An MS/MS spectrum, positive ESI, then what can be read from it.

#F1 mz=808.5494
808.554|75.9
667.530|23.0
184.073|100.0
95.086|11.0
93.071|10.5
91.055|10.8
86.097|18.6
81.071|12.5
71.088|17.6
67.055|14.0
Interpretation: Ion formula probably C45H79NO9P+. (p = 0.83). RT 15.4 min.
Fragment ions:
  808.554 = C45H79NO9P+ (precursor)
  95.086 = C7H11+
  93.071 = C7H9+
  91.055 = C7H7+
  86.097 = C5H12N+
  81.071 = C6H9+
  67.055 = C5H7+

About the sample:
Species: Mus musculus
MS platform: Q Exactive
Study design: LC-MS/MS data from mouse whole brain lipid extracts and lipid standard mixes were acquired to support FDR-controlled metabolite annotation for imaging mass spectrometry. The runs differ mainly in collision energy and sample type (brain extract vs standard mix).
This injection: material: whole brain; extract: chloroform lipid extract, 3x diluted; method: reverse phase LC, Q Exactive, positive mode; genotype: wild type
Project: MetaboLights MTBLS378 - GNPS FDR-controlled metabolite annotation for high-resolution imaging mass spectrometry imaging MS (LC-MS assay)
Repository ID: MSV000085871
